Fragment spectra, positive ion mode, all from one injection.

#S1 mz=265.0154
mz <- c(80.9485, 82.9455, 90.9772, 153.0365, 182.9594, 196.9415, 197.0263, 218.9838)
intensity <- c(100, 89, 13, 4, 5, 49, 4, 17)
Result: Likely inorganic or metal-containing ion. Confidence 0.80. RT = 34 s

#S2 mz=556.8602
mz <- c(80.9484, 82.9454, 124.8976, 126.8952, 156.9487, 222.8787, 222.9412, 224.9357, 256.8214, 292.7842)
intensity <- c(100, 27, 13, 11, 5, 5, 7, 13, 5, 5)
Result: Likely inorganic or metal-containing ion. Confidence 0.80. RT = 35 s

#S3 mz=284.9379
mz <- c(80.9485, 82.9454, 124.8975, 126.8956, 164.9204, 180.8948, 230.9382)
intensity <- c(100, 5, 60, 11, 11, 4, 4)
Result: Likely inorganic or metal-containing ion. Confidence 0.65. RT = 36 s

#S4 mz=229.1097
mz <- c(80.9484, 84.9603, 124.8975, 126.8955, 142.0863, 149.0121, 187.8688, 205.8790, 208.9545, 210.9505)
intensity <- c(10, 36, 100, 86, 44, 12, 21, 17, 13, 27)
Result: No formula scored well. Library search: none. RT = 37 s

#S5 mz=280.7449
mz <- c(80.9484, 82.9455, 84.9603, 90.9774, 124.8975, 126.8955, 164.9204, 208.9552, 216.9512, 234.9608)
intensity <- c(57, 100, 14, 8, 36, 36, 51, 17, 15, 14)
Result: Likely inorganic or metal-containing ion. Confidence 0.80. RT = 38 s

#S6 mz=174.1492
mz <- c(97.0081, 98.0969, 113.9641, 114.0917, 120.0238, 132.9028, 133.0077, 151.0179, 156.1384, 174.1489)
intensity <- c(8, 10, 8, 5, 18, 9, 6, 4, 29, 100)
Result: Composition C9H20NO2+; not identified further. RT = 39 s

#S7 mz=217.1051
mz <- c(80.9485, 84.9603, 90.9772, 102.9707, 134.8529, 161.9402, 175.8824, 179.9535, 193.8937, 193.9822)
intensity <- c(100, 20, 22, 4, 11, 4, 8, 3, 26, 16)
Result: Likely inorganic or metal-containing ion. Confidence 0.80. RT = 39 s

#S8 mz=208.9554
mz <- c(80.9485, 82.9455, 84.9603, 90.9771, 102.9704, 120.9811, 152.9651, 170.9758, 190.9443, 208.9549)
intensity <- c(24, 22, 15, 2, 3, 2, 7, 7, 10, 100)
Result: Likely inorganic or metal-containing ion. Confidence 0.80. RT = 41 s

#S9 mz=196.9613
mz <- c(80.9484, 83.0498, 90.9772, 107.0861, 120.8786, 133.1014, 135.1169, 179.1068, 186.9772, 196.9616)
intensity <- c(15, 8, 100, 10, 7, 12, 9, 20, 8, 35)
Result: No formula scored well. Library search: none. RT = 56 s

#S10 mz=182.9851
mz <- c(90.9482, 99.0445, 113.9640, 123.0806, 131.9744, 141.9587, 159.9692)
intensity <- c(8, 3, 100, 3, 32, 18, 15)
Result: Likely inorganic or metal-containing ion. Confidence 0.80. RT = 177 s

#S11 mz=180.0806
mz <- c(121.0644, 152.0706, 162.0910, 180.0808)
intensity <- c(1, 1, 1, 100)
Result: Best ion formula, uncertain: C13H10N+. RT = 232 s

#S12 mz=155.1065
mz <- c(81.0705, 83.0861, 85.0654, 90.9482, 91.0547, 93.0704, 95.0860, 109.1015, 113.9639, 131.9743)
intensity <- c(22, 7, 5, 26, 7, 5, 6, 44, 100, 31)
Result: Ion C9H15O2+, likely [M+H]+ of C9H14O2; structure open. Some main peaks are unassigned, so the spectrum may be mixed. RT = 245 s

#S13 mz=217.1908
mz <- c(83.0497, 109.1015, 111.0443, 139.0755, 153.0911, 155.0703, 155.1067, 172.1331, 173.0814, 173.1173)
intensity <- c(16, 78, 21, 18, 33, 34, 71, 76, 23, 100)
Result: Possibly a dimer of the ion at 109.1015. Losses from the precursor: C2H7N to 172.1331. No formula scored well. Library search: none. RT = 248 s

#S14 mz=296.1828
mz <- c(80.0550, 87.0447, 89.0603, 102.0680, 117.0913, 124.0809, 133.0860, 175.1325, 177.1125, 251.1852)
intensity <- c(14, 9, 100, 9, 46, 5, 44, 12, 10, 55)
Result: Fragments with one fitting formula: 133.0860 C6H13O3+, 117.0913 C6H13O2+, 89.0603 C4H9O2+, 87.0447 C4H7O2+. Often a marker: 133.0860 (polyethylene glycol unit), 89.0603 (polyethylene glycol unit); isomers are possible. No formula scored well. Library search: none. RT = 272 s

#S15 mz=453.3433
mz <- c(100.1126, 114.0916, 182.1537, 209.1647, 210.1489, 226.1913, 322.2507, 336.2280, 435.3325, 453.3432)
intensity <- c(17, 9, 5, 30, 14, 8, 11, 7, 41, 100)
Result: Composition C24H45N4O4+; not identified further. Likely class: Lactams. Confidence 1.00. RT = 276 s.
Peaks:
453.3432 C24H45N4O4+ precursor
322.2507 C18H32N3O2+
226.1913 C12H24N3O+
210.1489 C12H20NO2+
209.1647 C12H21N2O+
182.1537 C11H20NO+
114.0916 C6H12NO+
100.1126 C6H14N+

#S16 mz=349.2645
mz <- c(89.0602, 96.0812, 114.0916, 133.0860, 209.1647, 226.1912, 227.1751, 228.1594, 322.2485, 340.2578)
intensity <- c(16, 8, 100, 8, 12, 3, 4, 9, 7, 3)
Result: Fragments with one fitting formula: 133.0860 C6H13O3+, 114.0916 C6H12NO+, 96.0812 C6H10N+, 89.0602 C4H9O2+. Often a marker: 89.0602 (polyethylene glycol unit); isomers are possible. No formula scored well. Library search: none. RT = 277 s

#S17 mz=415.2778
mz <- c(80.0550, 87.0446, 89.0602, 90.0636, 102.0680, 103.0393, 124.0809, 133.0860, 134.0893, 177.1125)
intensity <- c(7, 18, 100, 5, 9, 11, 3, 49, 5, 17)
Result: Fragments with one fitting formula: 133.0860 C6H13O3+, 103.0393 C4H7O3+, 89.0602 C4H9O2+, 87.0446 C4H7O2+. Often a marker: 133.0860 (polyethylene glycol unit), 89.0602 (polyethylene glycol unit); isomers are possible. No formula scored well. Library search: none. RT = 303 s

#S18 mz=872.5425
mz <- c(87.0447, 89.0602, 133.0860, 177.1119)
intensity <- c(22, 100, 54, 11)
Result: [M+NH4]+ of C38H78O20, probably OCCOCCOCCOCCOCCOCCOCCOCCOCCOCCOCCOCCOCCOCCOCCOCCOCCOCCOCCO. Likely class: Organooxygen compounds. Confidence 0.73. RT = 315 s.
Ranked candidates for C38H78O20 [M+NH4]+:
OCCOCCOCCOCCOCCOCCOCCOCCOCCOCCOCCOCCOCCOCCOCCOCCOCCOCCOCCO, p=0.73
none of these, p=0.27
Peaks:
177.1119 C8H17O4+ (*CCOCCOCCOCCO)
133.0860 C6H13O3+ (*CCOCCOCCO)
89.0602 C4H9O2+ (*CCOCCO)
87.0447 C4H7O2+

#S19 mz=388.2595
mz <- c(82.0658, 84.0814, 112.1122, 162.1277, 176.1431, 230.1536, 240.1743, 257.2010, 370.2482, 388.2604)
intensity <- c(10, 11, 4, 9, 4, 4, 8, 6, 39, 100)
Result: Composition C22H34N3O3+; not identified further. RT = 340 s

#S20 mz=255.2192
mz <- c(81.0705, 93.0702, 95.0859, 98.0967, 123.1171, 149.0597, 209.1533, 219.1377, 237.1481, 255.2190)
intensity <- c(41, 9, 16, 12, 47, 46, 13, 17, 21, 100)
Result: Fragments with one fitting formula: 98.0967 C6H12N+. No formula scored well. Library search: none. RT = 356 s

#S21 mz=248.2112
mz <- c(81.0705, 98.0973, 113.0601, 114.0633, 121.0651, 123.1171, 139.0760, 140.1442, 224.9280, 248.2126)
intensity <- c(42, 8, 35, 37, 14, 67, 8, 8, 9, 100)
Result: Best ion formula, uncertain: C15H26N3+. Confidence 0.70. RT = 358 s.
Peaks:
248.2126 C15H26N3+ precursor
140.1442 C9H18N+
123.1171 C9H15+
98.0973 C6H12N+
81.0705 C6H9+

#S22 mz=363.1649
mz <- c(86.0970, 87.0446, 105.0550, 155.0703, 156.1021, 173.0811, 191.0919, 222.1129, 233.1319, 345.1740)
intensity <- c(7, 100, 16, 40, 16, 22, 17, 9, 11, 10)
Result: Tentatively CC(O)CC(=O)OC(C)CC(=O)OC(C)CC(=O)OC(C)CC(=O)O (C16H26O9, [M+H]+). Likely class: Carboxylic acids and derivatives. Confidence 0.69. RT = 367 s.
Ranked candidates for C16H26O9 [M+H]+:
CC(O)CC(=O)OC(C)CC(=O)OC(C)CC(=O)OC(C)CC(=O)O, p=0.69
none of these, p=0.31
Peaks:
191.0919 C8H15O5+
173.0811 C8H13O4+
155.0703 C8H11O3+
105.0550 C4H9O3+
87.0446 C4H7O2+

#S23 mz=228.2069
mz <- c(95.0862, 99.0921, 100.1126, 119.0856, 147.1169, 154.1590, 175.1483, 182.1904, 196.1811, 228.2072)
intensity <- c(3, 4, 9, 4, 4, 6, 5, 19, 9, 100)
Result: Best ion formula, uncertain: C12H26N3O+. Confidence 0.51. RT = 379 s.
Peaks:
228.2072 C12H26N3O+ precursor
196.1811 C11H22N3+
154.1590 C10H20N+
119.0856 C9H11+
100.1126 C6H14N+
99.0921 C5H11N2+
95.0862 C7H11+

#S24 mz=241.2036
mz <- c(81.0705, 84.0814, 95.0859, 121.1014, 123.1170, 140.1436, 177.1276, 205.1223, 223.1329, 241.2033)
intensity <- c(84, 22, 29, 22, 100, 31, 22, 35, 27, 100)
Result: Fragments with one fitting formula: 140.1436 C9H18N+, 84.0814 C5H10N+. Often a marker: 84.0814 (lysine or pipecolate immonium); isomers are possible. No formula scored well. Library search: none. RT = 382 s

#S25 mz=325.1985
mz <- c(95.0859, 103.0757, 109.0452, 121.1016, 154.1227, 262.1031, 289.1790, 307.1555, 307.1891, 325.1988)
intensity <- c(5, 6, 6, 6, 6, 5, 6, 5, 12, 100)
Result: Losses from the precursor: H2O to 307.1891, 2 H2O to 289.1790. Fragments with one fitting formula: 154.1227 C9H16NO+, 121.1016 C9H13+, 103.0757 C5H11O2+, 95.0859 C7H11+. No formula scored well. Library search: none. RT = 383 s

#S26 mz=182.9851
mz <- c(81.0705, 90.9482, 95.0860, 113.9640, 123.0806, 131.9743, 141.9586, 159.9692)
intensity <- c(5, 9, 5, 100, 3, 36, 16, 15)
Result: Likely inorganic or metal-containing ion. This scan alone may not settle the call. Confidence 0.78. RT = 384 s

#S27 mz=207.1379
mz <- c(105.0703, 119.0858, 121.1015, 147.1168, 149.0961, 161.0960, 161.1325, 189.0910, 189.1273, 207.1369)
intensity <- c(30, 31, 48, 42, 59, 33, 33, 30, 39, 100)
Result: Losses from the precursor: H2O to 189.1273, CH2O2 to 161.1325, C2H6O to 161.0960, C2H4O2 to 147.1168. Tentative formulas, best first: C13H19O2+ (score 0.95, explains 79%). If C13H19O2+: assigned ions: 189.1273 C13H17O+, 161.1325 C12H17+, 161.0960 C11H13O+, 149.0961 C10H13O+, 147.1168 C11H15+, 121.1015 C9H13+, 119.0858 C9H11+, 105.0703 C8H9+. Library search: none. RT = 385 s

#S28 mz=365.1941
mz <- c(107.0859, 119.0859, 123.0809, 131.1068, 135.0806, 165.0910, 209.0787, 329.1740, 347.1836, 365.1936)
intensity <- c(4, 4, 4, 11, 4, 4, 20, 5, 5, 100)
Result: Losses from the precursor: 2 H2O to 329.1740. Fragments with one fitting formula: 135.0806 C9H11O+, 131.1068 C7H15O2+, 123.0809 C8H11O+, 119.0859 C9H11+, 107.0859 C8H11+. Tentative formulas, best first: C18H30NaO6+ (score 0.17, explains 87%). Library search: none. RT = 396 s

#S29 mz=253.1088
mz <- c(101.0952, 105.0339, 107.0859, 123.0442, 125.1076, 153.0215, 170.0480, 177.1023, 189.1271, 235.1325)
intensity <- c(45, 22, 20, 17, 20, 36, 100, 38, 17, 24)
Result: Fragments with one fitting formula: 125.1076 C7H13N2+, 123.0442 C7H7O2+, 107.0859 C8H11+. No formula scored well. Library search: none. RT = 405 s

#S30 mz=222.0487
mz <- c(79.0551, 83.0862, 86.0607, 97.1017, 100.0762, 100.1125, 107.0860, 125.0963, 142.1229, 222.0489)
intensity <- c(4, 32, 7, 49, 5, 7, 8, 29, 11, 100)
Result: Tentatively 8-bromooctanamide, NC(=O)CCCCCCCBr (C8H16BrNO, [M+H]+). Likely class: Fatty Acyls. Confidence 0.51. RT = 412 s.
Ranked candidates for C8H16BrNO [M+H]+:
8-bromooctanamide, NC(=O)CCCCCCCBr, p=0.51
none of these, p=0.49
Peaks:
222.0489 C8H17BrNO+ precursor
142.1229 C8H16NO+
107.0860 C8H11+
100.1125 C6H14N+
100.0762 C5H10NO+
97.1017 C7H13+
86.0607 C4H8NO+
83.0862 C6H11+
79.0551 C6H7+

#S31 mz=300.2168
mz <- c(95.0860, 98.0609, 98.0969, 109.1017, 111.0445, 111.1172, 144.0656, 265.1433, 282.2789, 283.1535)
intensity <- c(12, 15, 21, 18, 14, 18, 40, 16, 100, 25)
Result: Composition C16H30NO4+; not identified further. Confidence 0.97. RT = 414 s.
Peaks:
144.0656 C6H10NO3+
111.1172 C8H15+
111.0445 C6H7O2+
109.1017 C8H13+
98.0969 C6H12N+
98.0609 C5H8NO+
95.0860 C7H11+

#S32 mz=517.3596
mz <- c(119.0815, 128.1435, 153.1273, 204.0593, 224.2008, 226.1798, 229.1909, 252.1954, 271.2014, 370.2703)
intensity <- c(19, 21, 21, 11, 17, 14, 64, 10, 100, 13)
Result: Fragments with one fitting formula: 128.1435 C8H18N+, 119.0815 C4H11N2O2+. No formula scored well. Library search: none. RT = 427 s

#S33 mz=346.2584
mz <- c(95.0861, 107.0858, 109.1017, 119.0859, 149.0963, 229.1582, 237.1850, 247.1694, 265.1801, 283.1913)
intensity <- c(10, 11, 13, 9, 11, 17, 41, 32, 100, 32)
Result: Best ion formula, uncertain: C18H36NO5+. Confidence 0.74. RT = 437 s.
Peaks:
283.1913 C16H27O4+
265.1801 C16H25O3+
247.1694 C16H23O2+
237.1850 C15H25O2+
149.0963 C10H13O+
119.0859 C9H11+
109.1017 C8H13+
107.0858 C8H11+
95.0861 C7H11+

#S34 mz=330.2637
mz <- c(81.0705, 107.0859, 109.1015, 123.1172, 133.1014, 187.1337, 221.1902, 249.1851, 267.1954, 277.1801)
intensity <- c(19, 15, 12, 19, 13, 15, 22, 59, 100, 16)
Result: Ion C18H36NO4+, likely [M+NH4]+ of C18H32O4; structure open. Confidence 0.76. RT = 449 s.
Peaks:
267.1954 C16H27O3+
249.1851 C16H25O2+
221.1902 C15H25O+
187.1337 C10H19O3+
133.1014 C10H13+
123.1172 C9H15+
109.1015 C8H13+
107.0859 C8H11+
81.0705 C6H9+

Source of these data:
Source given for the study: environmental samples
Instrument: Q Exactive
Preparation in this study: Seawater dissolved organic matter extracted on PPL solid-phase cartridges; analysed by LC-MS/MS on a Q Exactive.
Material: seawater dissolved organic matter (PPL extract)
Extract: PPL solid phase extraction
Setting: coastal survey (MBHUI)
Study: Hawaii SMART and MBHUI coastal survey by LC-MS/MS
Keywords: DOM, Hawaii, Non-targeted LC-MS/MS
